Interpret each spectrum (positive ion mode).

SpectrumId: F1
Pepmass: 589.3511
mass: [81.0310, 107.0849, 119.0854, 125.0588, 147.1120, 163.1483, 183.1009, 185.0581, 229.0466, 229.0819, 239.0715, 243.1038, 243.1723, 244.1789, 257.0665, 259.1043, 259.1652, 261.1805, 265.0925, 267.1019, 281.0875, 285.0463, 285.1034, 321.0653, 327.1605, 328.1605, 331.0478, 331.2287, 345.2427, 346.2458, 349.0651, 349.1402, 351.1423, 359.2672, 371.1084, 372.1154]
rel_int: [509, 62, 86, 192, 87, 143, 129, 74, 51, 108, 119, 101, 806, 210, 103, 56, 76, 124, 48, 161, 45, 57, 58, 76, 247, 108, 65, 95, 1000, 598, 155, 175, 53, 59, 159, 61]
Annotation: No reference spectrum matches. No confident formula. Small ions: 163.1483 C12H19+, 147.1120 C6H15N2O2+, 119.0854 C9H11+, 107.0849 C8H11+. RT 29 s.

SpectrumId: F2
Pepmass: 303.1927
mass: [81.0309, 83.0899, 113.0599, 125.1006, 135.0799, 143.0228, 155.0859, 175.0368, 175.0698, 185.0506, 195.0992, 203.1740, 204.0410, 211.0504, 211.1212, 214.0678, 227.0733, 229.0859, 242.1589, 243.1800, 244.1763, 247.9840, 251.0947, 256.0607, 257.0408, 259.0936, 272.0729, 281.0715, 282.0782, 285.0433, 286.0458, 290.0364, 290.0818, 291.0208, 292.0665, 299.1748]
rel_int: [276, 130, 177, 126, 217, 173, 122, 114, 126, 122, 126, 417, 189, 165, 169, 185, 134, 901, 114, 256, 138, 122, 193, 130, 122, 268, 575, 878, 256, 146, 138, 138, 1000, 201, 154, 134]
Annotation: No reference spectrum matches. No confident formula. Small ions: 113.0599 C6H9O2+. RT 29 s.

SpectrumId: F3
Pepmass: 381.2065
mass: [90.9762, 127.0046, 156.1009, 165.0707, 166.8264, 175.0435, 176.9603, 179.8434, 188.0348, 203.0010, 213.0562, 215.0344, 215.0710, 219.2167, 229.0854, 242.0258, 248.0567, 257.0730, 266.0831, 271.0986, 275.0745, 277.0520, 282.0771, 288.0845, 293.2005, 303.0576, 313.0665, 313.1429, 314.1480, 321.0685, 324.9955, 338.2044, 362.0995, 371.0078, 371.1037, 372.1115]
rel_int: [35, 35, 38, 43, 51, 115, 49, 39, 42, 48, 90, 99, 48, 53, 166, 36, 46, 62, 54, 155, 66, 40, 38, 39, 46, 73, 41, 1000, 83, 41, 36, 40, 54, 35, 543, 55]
ann: [null, null, null, "C13H9+", null, null, null, null, null, null, null, "C12H7O4+", "C13H11O3+", null, "C14H13O3+", null, null, null, null, null, null, null, null, null, null, null, null, "C19H21O4+", null, null, null, null, null, null, null, null]
Annotation: Tentative composition C24H29O4+. RT 31 s.
Chance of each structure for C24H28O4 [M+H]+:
  Ponfolin, C=CC(C)(C)Oc1c2c(c(C(C)(C)C=C)c3oc(=O)ccc13)OC(C)(C)C=C2 (0.18)
  Kinocoumarin, C=CC(C)(C)C1=Cc2c(c(C(C)(C)C=C)c3oc(=O)ccc3c2O)OC1(C)C (0.03)
  something else (0.79)

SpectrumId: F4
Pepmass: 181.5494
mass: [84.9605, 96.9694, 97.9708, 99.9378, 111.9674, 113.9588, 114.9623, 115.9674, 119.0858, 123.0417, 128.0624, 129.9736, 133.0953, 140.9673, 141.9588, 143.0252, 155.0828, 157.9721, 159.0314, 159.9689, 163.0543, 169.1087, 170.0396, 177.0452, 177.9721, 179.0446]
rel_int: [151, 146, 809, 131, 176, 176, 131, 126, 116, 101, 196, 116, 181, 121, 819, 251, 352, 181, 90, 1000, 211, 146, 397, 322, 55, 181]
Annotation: Reads as inorganic or metal-containing ion. A better scan would help confirm this. RT 32 s.

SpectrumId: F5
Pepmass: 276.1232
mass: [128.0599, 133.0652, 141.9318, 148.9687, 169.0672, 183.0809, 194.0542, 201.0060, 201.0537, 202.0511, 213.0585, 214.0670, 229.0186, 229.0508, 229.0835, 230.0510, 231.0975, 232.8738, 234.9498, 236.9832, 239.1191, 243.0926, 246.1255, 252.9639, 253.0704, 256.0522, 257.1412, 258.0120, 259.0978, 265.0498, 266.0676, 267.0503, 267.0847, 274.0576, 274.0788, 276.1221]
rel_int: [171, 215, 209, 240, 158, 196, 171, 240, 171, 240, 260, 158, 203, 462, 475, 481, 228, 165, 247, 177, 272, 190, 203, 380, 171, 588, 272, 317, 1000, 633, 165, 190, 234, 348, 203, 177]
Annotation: Tentative composition C15H18NO4+. A better scan would help confirm this. Much of the strong signal is not assigned to this ion. RT 32 s.

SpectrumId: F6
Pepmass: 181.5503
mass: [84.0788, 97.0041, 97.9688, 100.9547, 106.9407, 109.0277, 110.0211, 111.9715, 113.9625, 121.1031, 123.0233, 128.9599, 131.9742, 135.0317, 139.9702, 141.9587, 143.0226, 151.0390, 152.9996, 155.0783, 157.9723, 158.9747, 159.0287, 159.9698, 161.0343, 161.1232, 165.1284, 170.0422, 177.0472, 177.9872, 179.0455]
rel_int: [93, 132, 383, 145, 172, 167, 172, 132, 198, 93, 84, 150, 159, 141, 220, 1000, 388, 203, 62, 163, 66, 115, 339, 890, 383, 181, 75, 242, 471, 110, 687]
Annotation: Reads as inorganic or metal-containing ion. A better scan would help confirm this. RT 33 s.

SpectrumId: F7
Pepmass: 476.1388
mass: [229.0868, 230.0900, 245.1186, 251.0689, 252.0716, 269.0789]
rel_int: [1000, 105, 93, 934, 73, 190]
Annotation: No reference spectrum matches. No confident formula. RT 33 s.

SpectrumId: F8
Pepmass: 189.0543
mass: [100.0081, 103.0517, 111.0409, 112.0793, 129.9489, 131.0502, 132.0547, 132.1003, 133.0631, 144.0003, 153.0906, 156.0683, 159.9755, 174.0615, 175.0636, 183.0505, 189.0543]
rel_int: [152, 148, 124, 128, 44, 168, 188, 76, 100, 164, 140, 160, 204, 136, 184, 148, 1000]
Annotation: Tentative composition C11H9O3+. A better scan would help confirm this. Much of the strong signal is not assigned to this ion. RT 34 s.

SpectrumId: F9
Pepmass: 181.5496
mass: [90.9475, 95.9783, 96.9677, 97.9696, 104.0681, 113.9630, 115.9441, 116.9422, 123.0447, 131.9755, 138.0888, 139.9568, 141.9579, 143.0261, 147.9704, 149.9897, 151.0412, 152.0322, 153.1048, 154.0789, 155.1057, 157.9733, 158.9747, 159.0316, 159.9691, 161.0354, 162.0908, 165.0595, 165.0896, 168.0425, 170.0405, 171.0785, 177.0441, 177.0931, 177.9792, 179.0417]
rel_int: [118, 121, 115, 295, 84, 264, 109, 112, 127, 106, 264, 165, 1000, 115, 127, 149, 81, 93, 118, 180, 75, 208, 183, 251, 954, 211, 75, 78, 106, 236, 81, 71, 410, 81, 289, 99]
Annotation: Reads as inorganic or metal-containing ion. A better scan would help confirm this. RT 35 s.

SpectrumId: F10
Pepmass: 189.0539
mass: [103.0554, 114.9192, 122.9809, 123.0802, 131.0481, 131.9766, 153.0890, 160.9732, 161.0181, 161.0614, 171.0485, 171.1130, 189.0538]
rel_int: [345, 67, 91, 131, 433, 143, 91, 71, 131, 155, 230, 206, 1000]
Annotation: Tentative composition C11H9O3+. A better scan would help confirm this. RT 35 s.

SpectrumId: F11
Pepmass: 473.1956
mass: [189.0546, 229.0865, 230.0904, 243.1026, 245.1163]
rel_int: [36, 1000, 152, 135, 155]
ann: [null, "C14H13O3+", null, "C15H15O3+", "C15H17O3+"]
Annotation: Tentative composition C29H29O6+. RT 38 s.

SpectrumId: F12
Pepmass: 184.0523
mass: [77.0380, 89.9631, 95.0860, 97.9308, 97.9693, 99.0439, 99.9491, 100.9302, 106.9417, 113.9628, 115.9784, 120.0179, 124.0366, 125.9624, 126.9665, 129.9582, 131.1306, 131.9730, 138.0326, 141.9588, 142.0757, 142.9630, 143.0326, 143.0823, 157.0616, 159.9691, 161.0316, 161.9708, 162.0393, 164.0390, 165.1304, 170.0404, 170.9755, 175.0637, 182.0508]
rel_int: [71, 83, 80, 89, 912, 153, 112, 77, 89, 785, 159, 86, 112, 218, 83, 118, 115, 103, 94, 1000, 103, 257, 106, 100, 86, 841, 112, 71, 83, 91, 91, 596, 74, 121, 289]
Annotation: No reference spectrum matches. No confident formula. Small ions: 95.0860 C7H11+, 77.0380 C6H5+. RT 39 s.

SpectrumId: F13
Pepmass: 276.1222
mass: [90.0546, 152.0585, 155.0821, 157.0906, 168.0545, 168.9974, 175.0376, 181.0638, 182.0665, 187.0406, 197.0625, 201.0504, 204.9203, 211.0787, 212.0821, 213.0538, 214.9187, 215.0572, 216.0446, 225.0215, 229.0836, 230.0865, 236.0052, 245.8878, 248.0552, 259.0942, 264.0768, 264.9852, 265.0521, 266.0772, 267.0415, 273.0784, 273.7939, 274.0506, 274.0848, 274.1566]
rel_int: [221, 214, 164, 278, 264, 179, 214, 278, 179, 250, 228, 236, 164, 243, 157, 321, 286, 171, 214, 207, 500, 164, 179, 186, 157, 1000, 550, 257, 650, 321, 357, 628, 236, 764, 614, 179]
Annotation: The ion is C15H18NO4+. A better scan would help confirm this. Much of the strong signal is not assigned to this ion. RT 39 s.

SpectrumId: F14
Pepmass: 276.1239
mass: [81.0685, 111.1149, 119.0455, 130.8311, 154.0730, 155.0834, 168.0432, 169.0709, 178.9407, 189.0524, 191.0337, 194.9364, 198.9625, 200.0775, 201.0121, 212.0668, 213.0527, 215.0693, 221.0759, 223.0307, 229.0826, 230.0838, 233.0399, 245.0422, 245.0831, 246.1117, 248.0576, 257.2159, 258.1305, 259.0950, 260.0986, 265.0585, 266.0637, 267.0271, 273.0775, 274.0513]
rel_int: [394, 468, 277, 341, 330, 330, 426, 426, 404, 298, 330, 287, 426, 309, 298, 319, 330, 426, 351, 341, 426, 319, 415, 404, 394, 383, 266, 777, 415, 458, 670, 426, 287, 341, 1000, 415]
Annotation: Tentative composition C15H18NO4+. A better scan would help confirm this. Much of the strong signal is not assigned to this ion. RT 40 s.

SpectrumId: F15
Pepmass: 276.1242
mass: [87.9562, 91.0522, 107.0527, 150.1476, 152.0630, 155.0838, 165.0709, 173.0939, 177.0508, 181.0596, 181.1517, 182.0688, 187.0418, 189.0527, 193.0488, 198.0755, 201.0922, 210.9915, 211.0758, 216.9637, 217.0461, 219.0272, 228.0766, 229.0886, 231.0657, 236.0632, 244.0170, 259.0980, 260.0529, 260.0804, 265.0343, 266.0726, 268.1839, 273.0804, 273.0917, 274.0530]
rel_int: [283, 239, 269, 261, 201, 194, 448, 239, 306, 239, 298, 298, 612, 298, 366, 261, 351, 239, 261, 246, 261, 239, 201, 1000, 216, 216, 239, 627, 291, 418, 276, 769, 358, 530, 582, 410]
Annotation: Tentative composition C15H18NO4+. A better scan would help confirm this. Much of the strong signal is not assigned to this ion. RT 41 s.

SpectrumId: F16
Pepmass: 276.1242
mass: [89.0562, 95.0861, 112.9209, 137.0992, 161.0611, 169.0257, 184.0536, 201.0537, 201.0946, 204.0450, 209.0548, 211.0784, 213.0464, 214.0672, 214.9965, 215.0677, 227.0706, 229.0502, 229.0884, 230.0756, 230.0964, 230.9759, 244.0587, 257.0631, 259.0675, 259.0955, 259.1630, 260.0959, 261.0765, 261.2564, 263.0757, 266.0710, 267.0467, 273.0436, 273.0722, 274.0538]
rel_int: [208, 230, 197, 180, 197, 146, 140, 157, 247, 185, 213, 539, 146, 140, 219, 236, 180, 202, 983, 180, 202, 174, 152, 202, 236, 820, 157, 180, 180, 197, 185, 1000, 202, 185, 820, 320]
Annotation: Tentative composition C15H18NO4+. A better scan would help confirm this. Much of the strong signal is not assigned to this ion. RT 42 s.

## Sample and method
Acquired on: maXis 4G
Method: maXis 4G LC-MS
Run type: blank
Dataset: UCR citrus survivor study orchard samples 2018
Repository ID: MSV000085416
